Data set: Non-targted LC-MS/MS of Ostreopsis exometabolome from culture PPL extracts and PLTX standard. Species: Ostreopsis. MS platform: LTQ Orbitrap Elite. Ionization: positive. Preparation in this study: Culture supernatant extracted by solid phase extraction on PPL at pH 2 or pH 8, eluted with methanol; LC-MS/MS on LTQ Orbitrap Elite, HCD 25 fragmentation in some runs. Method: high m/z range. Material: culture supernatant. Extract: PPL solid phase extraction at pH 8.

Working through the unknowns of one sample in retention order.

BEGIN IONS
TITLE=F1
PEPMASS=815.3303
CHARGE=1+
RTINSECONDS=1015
195.0628 35 C8H12NaO4+
196.0659 2
213.0733 10 C8H14NaO5+
281.0995 100 C12H18NaO6+
282.1027 12
299.1101 21 C12H20NaO7+
367.1362 72
368.1396 11
385.1466 17
386.1497 3
453.1729 31
454.1767 6
471.1836 10
539.2102 12
540.2144 3
557.2202 4
625.2489 3
END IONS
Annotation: Likely CC(O)CC(=O)OC(C)CC(=O)OC(C)CC(=O)OC(C)CC(=O)OC(C)CC(=O)OC(C)CC(=O)OC(C)CC(=O)OC(C)CC(=O)OC(C)CC(=O)O (C36H56O19, [M+Na]+).
Candidates for C36H56O19 [M+Na]+, with the chance of each: CC(O)CC(=O)OC(C)CC(=O)OC(C)CC(=O)OC(C)CC(=O)OC(C)CC(=O)OC(C)CC(=O)OC(C)CC(=O)OC(C)CC(=O)OC(C)CC(=O)O (0.79) | something else (0.21)

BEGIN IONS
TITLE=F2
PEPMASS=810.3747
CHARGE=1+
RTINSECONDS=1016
69.0332 35 C4H5O+
87.0437 30 C4H7O2+
155.0701 100 C8H11O3+
173.0805 12 C8H13O4+
191.0916 8 C8H15O5+
234.1133 8
END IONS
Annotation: Likely CC(O)CC(=O)OC(C)CC(=O)OC(C)CC(=O)OC(C)CC(=O)OC(C)CC(=O)OC(C)CC(=O)OC(C)CC(=O)OC(C)CC(=O)OC(C)CC(=O)O (C36H56O19, [M+NH4]+).
Candidates for C36H56O19 [M+NH4]+, with the chance of each: CC(O)CC(=O)OC(C)CC(=O)OC(C)CC(=O)OC(C)CC(=O)OC(C)CC(=O)OC(C)CC(=O)OC(C)CC(=O)OC(C)CC(=O)OC(C)CC(=O)O (0.74) | something else (0.26)

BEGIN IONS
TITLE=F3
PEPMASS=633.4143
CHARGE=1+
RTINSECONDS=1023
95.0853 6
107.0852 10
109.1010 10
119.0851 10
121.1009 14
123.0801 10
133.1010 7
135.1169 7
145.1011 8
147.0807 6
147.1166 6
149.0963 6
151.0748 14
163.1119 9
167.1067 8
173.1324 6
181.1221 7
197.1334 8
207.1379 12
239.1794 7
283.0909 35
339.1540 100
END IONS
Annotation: By mass alone: 173.1324 C13H17+, 163.1119 C11H15O+, 149.0963 C10H13O+, 147.1166 C11H15+, 145.1011 C11H13+, 135.1169 C10H15+, 133.1010 C10H13+, 121.1009 C9H13+, 119.0851 C9H11+, 109.1010 C8H13+, 107.0852 C8H11+, 95.0853 C7H11+. No formula scored well. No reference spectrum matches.

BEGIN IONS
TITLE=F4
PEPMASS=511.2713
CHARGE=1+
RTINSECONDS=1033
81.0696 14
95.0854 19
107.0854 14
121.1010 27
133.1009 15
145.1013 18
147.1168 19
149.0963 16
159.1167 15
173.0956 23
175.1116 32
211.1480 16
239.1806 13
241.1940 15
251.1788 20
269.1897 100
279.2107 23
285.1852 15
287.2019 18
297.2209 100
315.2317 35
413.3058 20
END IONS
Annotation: Formula candidates: C27H43O7S+ 0.61; C30H39O7+ 0.12. The first would be C27H42O7S as [M+H]+. Assuming C27H43O7S+: fragments: 413.3058 C27H41O3+, 315.2317 C21H31O2+, 297.2209 C21H29O+, 287.2019 C16H31O2S+, 285.1852 C19H25O2+, 279.2107 C21H27+, 269.1897 C19H25O+, 251.1788 C19H23+, 241.1940 C18H25+, 211.1480 C16H19+, 175.1116 C12H15O+, 173.0956 C12H13O+, 159.1167 C12H15+, 149.0963 C10H13O+, 147.1168 C11H15+, 145.1013 C11H13+, 133.1009 C10H13+, 121.1010 C9H13+, 107.0854 C8H11+, 95.0854 C7H11+, 81.0696 C6H9+. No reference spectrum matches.

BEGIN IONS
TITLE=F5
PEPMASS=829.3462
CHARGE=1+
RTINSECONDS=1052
195.0628 43 C8H12NaO4+
209.0784 19 C9H14NaO4+
213.0733 16 C8H14NaO5+
281.0995 100 C12H18NaO6+
282.1029 15
295.1151 70 C13H20NaO6+
296.1187 11
299.1099 29 C12H20NaO7+
313.1260 7
367.1362 53
368.1394 11
381.1518 58
382.1552 12
385.1466 17 C16H26NaO9+
399.1624 8
453.1731 18
454.1757 5
467.1885 30
468.1919 8
471.1833 8
485.1992 7
553.2250 12
END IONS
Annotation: Ion formula probably C37H58NaO19+.

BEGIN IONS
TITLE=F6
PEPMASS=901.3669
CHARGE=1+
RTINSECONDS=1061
195.0626 31 C8H12NaO4+
196.0662 2
213.0730 9 C8H14NaO5+
281.0992 100 C12H18NaO6+
282.1026 10
299.1098 18 C12H20NaO7+
367.1359 79 C16H24NaO8+
368.1392 12
385.1462 15 C16H26NaO9+
386.1495 2
453.1726 35
454.1761 6
471.1833 9
539.2090 14
540.2125 3
557.2192 4
625.2463 4
END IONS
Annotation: Likely CC(O)CC(=O)OC(C)CC(=O)OC(C)CC(=O)OC(C)CC(=O)OC(C)CC(=O)OC(C)CC(=O)OC(C)CC(=O)OC(C)CC(=O)OC(C)CC(=O)OC(C)CC(=O)O (C40H62O21, [M+Na]+). Class: Carboxylic acids and derivatives.
Candidates for C40H62O21 [M+Na]+, with the chance of each: CC(O)CC(=O)OC(C)CC(=O)OC(C)CC(=O)OC(C)CC(=O)OC(C)CC(=O)OC(C)CC(=O)OC(C)CC(=O)OC(C)CC(=O)OC(C)CC(=O)OC(C)CC(=O)O (0.77) | something else (0.23)

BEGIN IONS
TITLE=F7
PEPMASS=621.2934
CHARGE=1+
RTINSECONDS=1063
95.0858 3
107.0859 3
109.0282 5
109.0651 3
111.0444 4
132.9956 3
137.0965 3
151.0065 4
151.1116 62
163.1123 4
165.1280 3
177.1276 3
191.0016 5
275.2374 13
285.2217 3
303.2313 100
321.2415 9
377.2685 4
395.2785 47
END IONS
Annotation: Formula candidates: C29H49O12S+ 0.60. The first would be C29H48O12S as [M+H]+. Assuming C29H49O12S+: fragment formulas: 395.2785 C23H39O5+, 321.2415 C20H33O3+, 303.2313 C20H31O2+, 275.2374 C19H31O+, 151.1116 C10H15O+, 151.0065 C4H7O4S+, 109.0282 C6H5O2+. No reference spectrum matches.

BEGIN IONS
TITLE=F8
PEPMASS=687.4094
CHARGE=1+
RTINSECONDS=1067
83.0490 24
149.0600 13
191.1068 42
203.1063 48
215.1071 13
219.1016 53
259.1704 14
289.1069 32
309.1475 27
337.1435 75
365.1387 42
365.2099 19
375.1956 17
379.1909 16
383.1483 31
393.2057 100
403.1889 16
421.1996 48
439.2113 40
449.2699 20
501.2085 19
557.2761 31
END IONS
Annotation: By mass alone: 83.0490 C5H7O+. No formula scored well. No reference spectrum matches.
